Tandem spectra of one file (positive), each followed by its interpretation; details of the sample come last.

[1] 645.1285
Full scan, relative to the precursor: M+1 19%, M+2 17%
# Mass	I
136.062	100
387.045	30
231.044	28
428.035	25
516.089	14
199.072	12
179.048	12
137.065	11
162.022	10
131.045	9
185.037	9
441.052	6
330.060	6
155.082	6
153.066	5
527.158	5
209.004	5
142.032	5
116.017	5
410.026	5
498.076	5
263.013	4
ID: Precursor loses C5H7NO3 to 516.089. By mass alone: 153.066 C7H9N2O2+, 136.062 C5H6N5+. Elutes at 12.3 min. CE 15.

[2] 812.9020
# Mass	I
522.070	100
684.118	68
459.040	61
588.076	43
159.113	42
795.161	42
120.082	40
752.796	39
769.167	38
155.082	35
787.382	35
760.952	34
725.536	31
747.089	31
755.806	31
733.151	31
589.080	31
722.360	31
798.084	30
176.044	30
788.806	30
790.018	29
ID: By mass alone: 159.113 C7H15N2O2+, 155.082 C7H11N2O2+, 120.082 C8H10N+. The spectrum may be mixed. Elutes at 12.8 min. CE 15.

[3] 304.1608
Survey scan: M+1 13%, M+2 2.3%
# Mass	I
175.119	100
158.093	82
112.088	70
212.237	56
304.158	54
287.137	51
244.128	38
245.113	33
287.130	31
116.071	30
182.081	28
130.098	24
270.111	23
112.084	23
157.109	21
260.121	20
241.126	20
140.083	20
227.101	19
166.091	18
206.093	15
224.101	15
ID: Precursor loses NH3 to 287.137, C5H7NO3 to 175.119. Formula candidates: C11H22N5O5+, score 0.70. If right, neutral C11H21N5O5, [M+H]+. Under C11H22N5O5+: peaks explained: 287.137 C11H19N4O5+, 206.093 C10H12N3O2+, 175.119 C6H15N4O2+, 158.093 C6H12N3O2+, 157.109 C6H13N4O+, 140.083 C6H10N3O+, 130.098 C5H12N3O+, 116.071 C5H10NO2+, 112.088 C5H10N3+. Elutes at 12.2 min. CE 15.

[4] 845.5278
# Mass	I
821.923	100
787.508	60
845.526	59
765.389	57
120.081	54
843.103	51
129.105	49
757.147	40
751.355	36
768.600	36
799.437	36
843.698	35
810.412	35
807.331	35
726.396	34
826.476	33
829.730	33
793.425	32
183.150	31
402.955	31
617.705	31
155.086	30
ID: By mass alone: 155.086 C12H11+, 120.081 C8H10N+. The spectrum may be mixed. Elutes at 13.4 min. CE 15.

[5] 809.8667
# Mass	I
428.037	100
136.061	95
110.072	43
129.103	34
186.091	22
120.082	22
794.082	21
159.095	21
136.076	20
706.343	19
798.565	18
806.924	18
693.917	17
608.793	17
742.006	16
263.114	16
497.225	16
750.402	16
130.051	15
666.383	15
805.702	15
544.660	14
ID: By mass alone: 129.103 C6H13N2O+, 110.072 C5H8N3+. The spectrum may be mixed. Elutes at 13.1 min. CE 15.

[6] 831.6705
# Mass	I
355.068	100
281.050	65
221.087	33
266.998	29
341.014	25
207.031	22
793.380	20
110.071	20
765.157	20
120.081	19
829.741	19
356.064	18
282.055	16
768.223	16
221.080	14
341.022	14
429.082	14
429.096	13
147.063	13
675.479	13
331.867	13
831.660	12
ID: By mass alone: 120.081 C8H10N+, 110.071 C5H8N3+. The spectrum may be mixed. Elutes at 13.3 min. CE 15.

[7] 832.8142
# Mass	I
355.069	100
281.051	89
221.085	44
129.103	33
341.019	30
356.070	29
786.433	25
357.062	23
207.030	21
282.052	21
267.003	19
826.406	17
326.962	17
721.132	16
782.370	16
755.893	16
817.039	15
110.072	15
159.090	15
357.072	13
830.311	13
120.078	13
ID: By mass alone: 129.103 C6H13N2O+. The spectrum may be mixed. Elutes at 13.4 min. CE 15.

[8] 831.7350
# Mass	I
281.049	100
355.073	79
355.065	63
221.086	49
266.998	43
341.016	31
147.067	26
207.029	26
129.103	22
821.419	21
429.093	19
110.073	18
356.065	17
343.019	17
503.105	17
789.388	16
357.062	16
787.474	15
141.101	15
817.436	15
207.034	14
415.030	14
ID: By mass alone: 147.067 C7H7N4+, 129.103 C6H13N2O+. The spectrum may be mixed. Elutes at 13.3 min. CE 15.

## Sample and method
MS platform: Waters SYNAPT G2-S
